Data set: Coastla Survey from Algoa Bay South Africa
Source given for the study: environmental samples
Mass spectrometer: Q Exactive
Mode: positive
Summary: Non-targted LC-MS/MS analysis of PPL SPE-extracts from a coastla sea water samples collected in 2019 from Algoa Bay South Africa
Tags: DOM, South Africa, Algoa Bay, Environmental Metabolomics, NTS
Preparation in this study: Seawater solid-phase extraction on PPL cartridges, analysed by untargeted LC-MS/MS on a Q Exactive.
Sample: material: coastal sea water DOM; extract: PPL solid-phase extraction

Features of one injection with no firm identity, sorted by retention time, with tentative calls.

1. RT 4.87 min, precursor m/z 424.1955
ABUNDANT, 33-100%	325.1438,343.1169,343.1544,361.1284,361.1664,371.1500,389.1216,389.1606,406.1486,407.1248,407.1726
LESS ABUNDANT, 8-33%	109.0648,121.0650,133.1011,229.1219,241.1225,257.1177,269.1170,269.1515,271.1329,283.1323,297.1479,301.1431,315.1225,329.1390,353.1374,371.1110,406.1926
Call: Ion C21H30NO8+, likely [M+NH4]+ of C21H26O8; structure open.
Fragment ions: m/z 109.0648 C7H9O+; m/z 121.0650 C8H9O+; m/z 229.1219 C15H17O2+ (loss of C6H13NO6); m/z 241.1225 C16H17O2+ (loss of C5H13NO6); m/z 257.1177 C16H17O3+ (loss of C5H13NO5); m/z 271.1329 C17H19O3+ (loss of C4H11NO5); m/z 283.1323 C18H19O3+ (loss of C3H11NO5); m/z 297.1479 C19H21O3+ (loss of C2H9NO5); m/z 301.1431 C18H21O4+ (loss of C3H9NO4); m/z 315.1225 C18H19O5+ (loss of C3H11NO3); m/z 325.1438 C20H21O4+ (loss of CH9NO4); m/z 329.1390 C19H21O5+ (loss of C2H9NO3); m/z 343.1169 C19H19O6+ (loss of C2H11NO2); m/z 343.1544 C20H23O5+ (loss of CH7NO3); m/z 361.1284 C19H21O7+ (loss of C2H9NO); m/z 371.1500 C21H23O6+ (loss of 2 H2O + NH3); m/z 389.1606 C21H25O7+ (loss of H2O + NH3)

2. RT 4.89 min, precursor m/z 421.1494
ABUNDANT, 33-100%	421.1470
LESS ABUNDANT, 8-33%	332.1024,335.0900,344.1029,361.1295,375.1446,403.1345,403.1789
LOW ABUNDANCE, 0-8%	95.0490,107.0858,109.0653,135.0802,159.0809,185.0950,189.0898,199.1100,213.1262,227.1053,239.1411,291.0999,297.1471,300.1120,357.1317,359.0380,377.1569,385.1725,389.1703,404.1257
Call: Precursor loses HCl to 385.1725, CH2O2 to 375.1446, C2H4O2 to 361.1295. Small ions: 109.0653 C7H9O+, 107.0858 C8H11+, 95.0490 C6H7O+.

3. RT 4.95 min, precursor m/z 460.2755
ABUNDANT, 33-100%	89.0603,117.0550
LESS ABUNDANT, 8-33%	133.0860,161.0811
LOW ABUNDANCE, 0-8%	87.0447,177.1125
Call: [M+NH4]+ of C19H38O11, probably COC(=O)COCCOCCOCCOCCOCCOCCOCCOCCO. Class: Carboxylic acids and derivatives.
Fragment ions: m/z 87.0447 C4H7O2+; m/z 89.0603 C4H9O2+; m/z 117.0550 C5H9O3+; m/z 161.0811 C7H13O4+; m/z 177.1125 C8H17O4+
Ranked candidates for C19H38O11 [M+NH4]+: COC(=O)COCCOCCOCCOCCOCCOCCOCCOCCO: 0.72; O=C(O)CCOCCOCCOCCOCCOCCOCCOCCOCCO: 0.05; other: 0.23

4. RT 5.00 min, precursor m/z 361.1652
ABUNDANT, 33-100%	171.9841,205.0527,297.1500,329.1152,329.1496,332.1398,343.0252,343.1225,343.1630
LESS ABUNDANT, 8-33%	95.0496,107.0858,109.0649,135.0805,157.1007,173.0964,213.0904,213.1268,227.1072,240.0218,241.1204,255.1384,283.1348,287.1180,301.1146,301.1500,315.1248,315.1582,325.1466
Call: Precursor loses C2H6O to 315.1248, CH2O2 + H2O to 297.1500. Small ions: 109.0649 C7H9O+, 107.0858 C8H11+, 95.0496 C6H7O+.

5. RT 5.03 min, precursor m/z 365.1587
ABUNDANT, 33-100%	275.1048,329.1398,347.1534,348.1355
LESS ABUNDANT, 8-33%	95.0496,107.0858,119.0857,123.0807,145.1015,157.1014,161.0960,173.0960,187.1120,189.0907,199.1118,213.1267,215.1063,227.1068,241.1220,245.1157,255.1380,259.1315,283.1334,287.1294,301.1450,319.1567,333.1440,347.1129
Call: Small ions: 157.1014 C12H13+, 119.0857 C9H11+, 107.0858 C8H11+, 95.0496 C6H7O+.

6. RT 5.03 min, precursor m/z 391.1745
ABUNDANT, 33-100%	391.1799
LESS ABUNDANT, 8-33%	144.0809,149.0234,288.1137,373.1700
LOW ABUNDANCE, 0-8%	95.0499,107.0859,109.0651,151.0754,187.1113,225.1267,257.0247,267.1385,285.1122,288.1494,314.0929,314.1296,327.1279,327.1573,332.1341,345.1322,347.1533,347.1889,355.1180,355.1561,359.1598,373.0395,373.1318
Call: Reads as calcium adduct ion (CaC18H32O5Na+).

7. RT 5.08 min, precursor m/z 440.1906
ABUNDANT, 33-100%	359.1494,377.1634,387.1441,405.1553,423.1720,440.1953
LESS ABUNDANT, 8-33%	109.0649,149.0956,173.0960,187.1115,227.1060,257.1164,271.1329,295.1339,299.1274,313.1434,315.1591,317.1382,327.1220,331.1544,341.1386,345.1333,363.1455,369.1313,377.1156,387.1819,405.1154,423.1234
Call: Precursor loses H2O + NH3 to 405.1553. Small ions: 109.0649 C7H9O+.

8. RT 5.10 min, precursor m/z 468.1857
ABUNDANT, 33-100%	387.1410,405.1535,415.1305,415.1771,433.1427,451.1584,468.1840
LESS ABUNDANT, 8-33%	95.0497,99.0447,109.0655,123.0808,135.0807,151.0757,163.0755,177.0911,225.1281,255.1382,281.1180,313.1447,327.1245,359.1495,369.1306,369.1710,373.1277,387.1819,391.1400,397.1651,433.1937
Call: Small ions: 151.0757 C9H11O2+, 99.0447 C5H7O2+, 95.0497 C6H7O+.

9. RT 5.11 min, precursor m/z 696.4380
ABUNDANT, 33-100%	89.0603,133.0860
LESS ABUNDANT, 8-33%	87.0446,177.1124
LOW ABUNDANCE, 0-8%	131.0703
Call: [M+NH4]+ of C30H62O16, probably HO-PEG15-OH, OCCOCCOCCOCCOCCOCCOCCOCCOCCOCCOCCOCCOCCOCCOCCO. Class: Organooxygen compounds.
Fragment ions: m/z 87.0446 C4H7O2+; m/z 89.0603 C4H9O2+; m/z 131.0703 C6H11O3+; m/z 177.1124 C8H17O4+
Ranked candidates for C30H62O16 [M+NH4]+: HO-PEG15-OH, OCCOCCOCCOCCOCCOCCOCCOCCOCCOCCOCCOCCOCCOCCOCCO: 0.89; other: 0.11

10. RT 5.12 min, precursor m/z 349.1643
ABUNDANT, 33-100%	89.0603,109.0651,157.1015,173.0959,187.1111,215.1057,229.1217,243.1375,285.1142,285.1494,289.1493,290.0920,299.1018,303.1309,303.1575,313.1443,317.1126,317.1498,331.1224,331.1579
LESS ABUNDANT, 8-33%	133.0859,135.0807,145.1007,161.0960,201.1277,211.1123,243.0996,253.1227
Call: Composition C19H25O6+; not identified further.
Fragment ions: m/z 89.0603 C4H9O2+; m/z 109.0651 C7H9O+; m/z 157.1015 C12H13+ (loss of C7H12O6); m/z 187.1111 C13H15O+ (loss of C6H10O5); m/z 201.1277 C14H17O+ (loss of C5H8O5); m/z 211.1123 C15H15O+ (loss of C4H10O5); m/z 229.1217 C15H17O2+ (loss of C4H8O4); m/z 243.1375 C16H19O2+ (loss of C3H6O4); m/z 253.1227 C17H17O2+ (loss of C2H8O4); m/z 285.1494 C18H21O3+ (loss of CH2O2 + H2O); m/z 313.1443 C19H21O4+ (loss of 2 H2O)
Ranked candidates for C19H24O6 [M+H]+: Eurycomalactone, CC1=CC(=O)C(O)C2(C)C1CC(=O)C1(C)C3C(=O)OC(C3C)C(O)C12: 0.10; Abyssomicin I, CC1CCC(=O)C2=C3OC4(C)C(C)CC3(OC2=O)C(C=CC1O)C4O: 0.05; other: 0.85

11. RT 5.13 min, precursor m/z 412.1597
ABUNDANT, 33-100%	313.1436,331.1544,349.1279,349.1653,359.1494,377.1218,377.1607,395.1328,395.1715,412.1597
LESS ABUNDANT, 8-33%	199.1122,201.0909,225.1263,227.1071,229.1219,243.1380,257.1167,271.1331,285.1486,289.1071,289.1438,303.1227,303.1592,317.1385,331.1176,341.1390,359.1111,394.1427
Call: Ion C19H26NO9+, likely [M+NH4]+ of C19H22O9; structure open.
Fragment ions: m/z 199.1122 C14H15O+; m/z 201.0909 C13H13O2+; m/z 227.1071 C15H15O2+ (loss of C4H11NO7); m/z 229.1219 C15H17O2+ (loss of C4H9NO7); m/z 243.1380 C16H19O2+ (loss of C3H7NO7); m/z 257.1167 C16H17O3+ (loss of C3H9NO6); m/z 271.1331 C17H19O3+ (loss of C2H7NO6); m/z 285.1486 C18H21O3+ (loss of CH5NO6); m/z 289.1071 C16H17O5+ (loss of C3H9NO4); m/z 289.1438 C17H21O4+ (loss of C2H5NO5); m/z 303.1227 C17H19O5+ (loss of C2H7NO4); m/z 303.1592 C18H23O4+ (loss of CH3NO5); m/z 317.1385 C18H21O5+ (loss of CH5NO4); m/z 331.1176 C18H19O6+ (loss of CH7NO3); m/z 349.1279 C18H21O7+ (loss of CH5NO2); m/z 395.1328 C19H23O9+ (loss of NH3); m/z 412.1597 C19H26NO9+ precursor

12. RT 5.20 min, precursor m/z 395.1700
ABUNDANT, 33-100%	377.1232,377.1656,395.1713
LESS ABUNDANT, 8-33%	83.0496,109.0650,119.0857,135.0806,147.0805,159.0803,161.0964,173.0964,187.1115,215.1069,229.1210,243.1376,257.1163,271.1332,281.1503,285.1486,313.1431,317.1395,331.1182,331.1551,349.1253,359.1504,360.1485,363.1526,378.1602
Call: Ion C20H27O8+, likely [M+H]+ of C20H26O8; structure open.
Fragment ions: m/z 83.0496 C5H7O+; m/z 109.0650 C7H9O+; m/z 119.0857 C9H11+; m/z 147.0805 C10H11O+; m/z 159.0803 C11H11O+; m/z 187.1115 C13H15O+; m/z 215.1069 C14H15O2+ (loss of C6H12O6); m/z 243.1376 C16H19O2+ (loss of C4H8O6); m/z 271.1332 C17H19O3+ (loss of C3H8O5); m/z 285.1486 C18H21O3+ (loss of C2H6O5); m/z 313.1431 C19H21O4+ (loss of CH6O4); m/z 317.1395 C18H21O5+ (loss of C2H6O3); m/z 331.1182 C18H19O6+ (loss of C2H8O2); m/z 331.1551 C19H23O5+ (loss of CH2O2 + H2O); m/z 359.1504 C20H23O6+ (loss of 2 H2O); m/z 395.1713 C20H27O8+ precursor
Ranked candidates for C20H26O8 [M+H]+: Glaucarubolone, CC1=CC(=O)C(O)C2(C)C1CC1OC(=O)C(O)C3C(C)C(O)C4(O)OCC13C42: 0.29; CC=C(C)C(=O)OC1C(C)=C2C(C1O)C(C)(O)CC(O)C13OC1(C)C(=O)OC23: 0.04; other: 0.67

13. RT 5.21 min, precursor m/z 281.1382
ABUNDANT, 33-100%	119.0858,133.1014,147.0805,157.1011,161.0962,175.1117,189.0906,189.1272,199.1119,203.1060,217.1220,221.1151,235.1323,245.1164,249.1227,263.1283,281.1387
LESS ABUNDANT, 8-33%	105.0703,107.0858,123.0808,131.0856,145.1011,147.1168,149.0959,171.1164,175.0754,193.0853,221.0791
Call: Ion C15H21O5+, likely [M+H]+ of C15H20O5; structure open.
Fragment ions: m/z 105.0703 C8H9+ (loss of C7H12O5); m/z 107.0858 C8H11+ (loss of C7H10O5); m/z 119.0858 C9H11+ (loss of C6H10O5); m/z 131.0856 C10H11+ (loss of C5H10O5); m/z 147.0805 C10H11O+ (loss of C5H10O4); m/z 147.1168 C11H15+ (loss of C4H6O5); m/z 149.0959 C10H13O+ (loss of C5H8O4); m/z 157.1011 C12H13+ (loss of C3H8O5); m/z 171.1164 C13H15+ (loss of C2H6O5); m/z 175.0754 C11H11O2+ (loss of C4H10O3); m/z 175.1117 C12H15O+ (loss of C3H6O4); m/z 189.0906 C12H13O2+ (loss of C3H8O3); m/z 189.1272 C13H17O+ (loss of C2H4O4); m/z 193.0853 C11H13O3+ (loss of C4H8O2); m/z 199.1119 C14H15O+ (loss of CH6O4); m/z 203.1060 C13H15O2+ (loss of C2H6O3); m/z 217.1220 C14H17O2+ (loss of CH2O2 + H2O); m/z 235.1323 C14H19O3+ (loss of CH2O2); m/z 263.1283 C15H19O4+ (loss of H2O); m/z 281.1387 C15H21O5+ precursor

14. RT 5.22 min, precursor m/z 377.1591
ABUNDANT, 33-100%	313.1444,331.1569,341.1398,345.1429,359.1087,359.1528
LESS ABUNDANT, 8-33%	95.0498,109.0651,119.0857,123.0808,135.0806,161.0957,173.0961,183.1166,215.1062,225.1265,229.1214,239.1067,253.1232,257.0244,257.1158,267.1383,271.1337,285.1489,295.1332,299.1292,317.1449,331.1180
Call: Precursor loses 2 H2O to 341.1398, C2H6O to 331.1180, CH2O2 + H2O to 313.1444, C6H10O5 to 215.1062. Small ions: 119.0857 C9H11+, 109.0651 C7H9O+.

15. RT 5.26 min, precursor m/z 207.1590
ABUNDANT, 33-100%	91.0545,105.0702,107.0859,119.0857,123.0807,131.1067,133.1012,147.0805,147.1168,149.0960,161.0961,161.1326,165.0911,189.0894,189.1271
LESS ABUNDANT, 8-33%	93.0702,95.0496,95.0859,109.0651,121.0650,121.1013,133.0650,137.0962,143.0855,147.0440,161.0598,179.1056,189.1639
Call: Ion C10H23O4+, likely [M+H]+ of C10H22O4; structure open.

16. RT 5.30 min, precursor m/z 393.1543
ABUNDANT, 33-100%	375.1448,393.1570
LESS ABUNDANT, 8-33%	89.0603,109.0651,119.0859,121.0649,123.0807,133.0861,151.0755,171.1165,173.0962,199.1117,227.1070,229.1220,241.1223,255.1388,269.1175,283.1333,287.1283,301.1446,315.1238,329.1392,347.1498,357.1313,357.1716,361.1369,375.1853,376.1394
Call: Ion C20H25O8+, likely [M+H]+ of C20H24O8; structure open.
Fragment ions: m/z 89.0603 C4H9O2+; m/z 109.0651 C7H9O+; m/z 119.0859 C9H11+; m/z 121.0649 C8H9O+; m/z 151.0755 C9H11O2+; m/z 171.1165 C13H15+; m/z 199.1117 C14H15O+ (loss of C6H10O7); m/z 227.1070 C15H15O2+ (loss of C5H10O6); m/z 229.1220 C15H17O2+ (loss of C5H8O6); m/z 241.1223 C16H17O2+ (loss of C4H8O6); m/z 255.1388 C17H19O2+ (loss of C3H6O6); m/z 269.1175 C17H17O3+ (loss of C3H8O5); m/z 283.1333 C18H19O3+ (loss of C2H6O5); m/z 287.1283 C17H19O4+ (loss of C3H6O4); m/z 301.1446 C18H21O4+ (loss of C2H4O4); m/z 315.1238 C18H19O5+ (loss of C2H6O3); m/z 329.1392 C19H21O5+ (loss of CH2O2 + H2O); m/z 347.1498 C19H23O6+ (loss of CH2O2); m/z 375.1448 C20H23O7+ (loss of H2O); m/z 393.1570 C20H25O8+ precursor

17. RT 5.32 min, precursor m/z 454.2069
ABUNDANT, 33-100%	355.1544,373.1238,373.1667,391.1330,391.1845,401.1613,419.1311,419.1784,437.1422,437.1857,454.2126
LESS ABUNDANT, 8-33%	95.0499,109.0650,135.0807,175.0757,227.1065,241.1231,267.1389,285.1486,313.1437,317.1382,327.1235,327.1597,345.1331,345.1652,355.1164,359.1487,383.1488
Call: Small ions: 109.0650 C7H9O+.

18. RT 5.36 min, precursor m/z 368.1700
ABUNDANT, 33-100%	141.0658,287.1281,305.1388,315.1231,333.1338,351.1434,368.1731
LESS ABUNDANT, 8-33%	133.1015,171.1167,173.0963,187.1116,199.1120,203.1059,217.1225,227.1075,241.1224,243.1373,245.1170,259.1333,269.1183,273.1125,287.1640,289.1440,291.1233,315.1595,332.1533,333.1703,350.1653
Call: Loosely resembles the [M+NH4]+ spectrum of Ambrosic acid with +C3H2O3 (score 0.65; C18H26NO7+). Formula candidates: C18H26NO7+ (75% of fragment height). If right, neutral C18H22O7, [M+NH4]+. If C18H26NO7+: peaks explained: 351.1434 C18H23O7+, 333.1338 C18H21O6+, 315.1231 C18H19O5+, 305.1388 C17H21O5+, 291.1233 C16H19O5+, 289.1440 C17H21O4+, 287.1281 C17H19O4+, 273.1125 C16H17O4+, 269.1183 C17H17O3+, 259.1333 C16H19O3+, 245.1170 C15H17O3+, 243.1373 C16H19O2+, 241.1224 C16H17O2+, 227.1075 C15H15O2+, 217.1225 C14H17O2+, 203.1059 C13H15O2+, 199.1120 C14H15O+, 187.1116 C13H15O+, 171.1167 C13H15+. Precursor loses NH3 to 351.1434, H2O + NH3 to 333.1338.

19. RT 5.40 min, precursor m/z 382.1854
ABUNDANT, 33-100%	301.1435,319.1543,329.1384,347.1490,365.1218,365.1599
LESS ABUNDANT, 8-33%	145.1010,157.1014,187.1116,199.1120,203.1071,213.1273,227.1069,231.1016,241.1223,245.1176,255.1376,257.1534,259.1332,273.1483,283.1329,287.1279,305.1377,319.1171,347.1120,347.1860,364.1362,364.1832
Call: Formula candidates: C19H28NO7+ (82% of fragment height). If right, neutral C19H24O7, [M+NH4]+. If C19H28NO7+: fragments: 365.1599 C19H25O7+, 347.1490 C19H23O6+, 329.1384 C19H21O5+, 319.1543 C18H23O5+, 319.1171 C17H19O6+, 305.1377 C17H21O5+, 301.1435 C18H21O4+, 287.1279 C17H19O4+, 283.1329 C18H19O3+, 273.1483 C17H21O3+, 259.1332 C16H19O3+, 257.1534 C17H21O2+, 255.1376 C17H19O2+, 245.1176 C15H17O3+, 241.1223 C16H17O2+, 231.1016 C14H15O3+, 213.1273 C15H17O+, 203.1071 C13H15O2+, 199.1120 C14H15O+, 187.1116 C13H15O+, 157.1014 C12H13+. Precursor loses NH3 to 365.1599, H2O + NH3 to 347.1490.
